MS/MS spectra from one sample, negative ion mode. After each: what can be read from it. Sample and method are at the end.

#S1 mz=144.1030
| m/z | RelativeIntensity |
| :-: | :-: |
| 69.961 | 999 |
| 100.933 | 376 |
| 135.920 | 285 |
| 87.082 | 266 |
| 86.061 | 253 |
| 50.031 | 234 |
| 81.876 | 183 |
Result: Likely formula C7H15NO2 ([M-H]-, ion C7H14NO2-). Some main peaks are unassigned, so the spectrum may be mixed.

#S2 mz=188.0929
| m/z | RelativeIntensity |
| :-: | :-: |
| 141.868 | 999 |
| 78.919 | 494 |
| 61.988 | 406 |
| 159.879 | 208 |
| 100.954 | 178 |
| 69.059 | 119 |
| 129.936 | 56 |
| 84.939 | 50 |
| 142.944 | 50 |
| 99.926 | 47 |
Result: Best ion formula, uncertain: C8H14NO4-. The call may need more than this one scan. Some main peaks are unassigned, so the spectrum may be mixed.

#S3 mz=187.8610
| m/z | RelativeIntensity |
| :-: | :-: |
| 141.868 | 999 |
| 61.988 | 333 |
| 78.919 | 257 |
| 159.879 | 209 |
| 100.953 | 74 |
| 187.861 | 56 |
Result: Reads as inorganic or metal-containing ion.

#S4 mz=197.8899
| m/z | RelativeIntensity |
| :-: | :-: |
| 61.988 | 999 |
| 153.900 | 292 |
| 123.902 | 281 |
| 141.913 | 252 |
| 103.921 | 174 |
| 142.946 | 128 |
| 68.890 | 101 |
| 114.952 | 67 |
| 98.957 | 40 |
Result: Reads as inorganic or metal-containing ion.

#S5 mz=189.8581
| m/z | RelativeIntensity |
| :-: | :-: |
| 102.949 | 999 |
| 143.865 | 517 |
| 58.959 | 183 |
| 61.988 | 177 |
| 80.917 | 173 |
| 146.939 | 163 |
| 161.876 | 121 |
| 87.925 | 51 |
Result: Reads as inorganic or metal-containing ion.

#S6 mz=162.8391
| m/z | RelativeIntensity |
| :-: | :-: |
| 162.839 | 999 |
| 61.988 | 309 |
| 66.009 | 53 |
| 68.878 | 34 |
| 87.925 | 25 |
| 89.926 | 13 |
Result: Reads as inorganic or metal-containing ion.

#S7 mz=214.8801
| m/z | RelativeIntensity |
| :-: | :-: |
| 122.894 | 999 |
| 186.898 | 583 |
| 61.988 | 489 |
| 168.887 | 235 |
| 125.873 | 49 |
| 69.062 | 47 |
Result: Reads as inorganic or metal-containing ion.

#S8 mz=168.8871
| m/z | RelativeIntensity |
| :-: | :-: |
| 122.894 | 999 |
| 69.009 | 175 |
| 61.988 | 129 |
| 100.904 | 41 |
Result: Reads as inorganic or metal-containing ion.

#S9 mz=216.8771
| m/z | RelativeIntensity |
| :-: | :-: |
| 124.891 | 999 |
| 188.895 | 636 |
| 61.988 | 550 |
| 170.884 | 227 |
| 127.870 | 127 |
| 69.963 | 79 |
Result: Reads as inorganic or metal-containing ion.

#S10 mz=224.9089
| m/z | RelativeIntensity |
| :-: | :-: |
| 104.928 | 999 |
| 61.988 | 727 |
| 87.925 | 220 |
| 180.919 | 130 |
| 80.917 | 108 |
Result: Reads as inorganic or metal-containing ion.

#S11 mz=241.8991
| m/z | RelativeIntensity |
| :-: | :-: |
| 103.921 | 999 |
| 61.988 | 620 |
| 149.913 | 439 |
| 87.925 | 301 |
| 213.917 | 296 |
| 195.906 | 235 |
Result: Reads as inorganic or metal-containing ion.

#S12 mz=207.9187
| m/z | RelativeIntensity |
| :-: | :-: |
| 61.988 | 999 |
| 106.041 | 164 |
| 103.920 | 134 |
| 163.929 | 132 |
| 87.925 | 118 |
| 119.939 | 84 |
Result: Reads as inorganic or metal-containing ion.

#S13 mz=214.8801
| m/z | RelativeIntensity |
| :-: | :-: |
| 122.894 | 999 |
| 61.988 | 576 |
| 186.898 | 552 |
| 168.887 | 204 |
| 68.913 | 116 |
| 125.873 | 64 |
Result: Reads as inorganic or metal-containing ion.

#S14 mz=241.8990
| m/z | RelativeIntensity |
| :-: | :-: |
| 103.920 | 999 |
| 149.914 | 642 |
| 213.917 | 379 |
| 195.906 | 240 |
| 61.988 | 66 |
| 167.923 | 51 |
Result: Reads as inorganic or metal-containing ion.

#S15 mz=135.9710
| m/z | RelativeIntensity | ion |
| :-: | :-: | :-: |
| 135.971 | 999 | precursor |
| 80.965 | 193 | HO3S- |
| 92.920 | 175 |  |
| 105.960 | 49 | CNO3S- |
| 68.904 | 23 |  |
| 93.034 | 21 |  |
| 69.962 | 13 |  |
| 69.983 | 13 |  |
| 69.910 | 12 |  |
| 69.953 | 12 |  |
| 79.957 | 10 |  |
| 69.973 | 9 |  |
Result: Best ion formula, uncertain: C2H2NO4S-. The call may need more than this one scan.
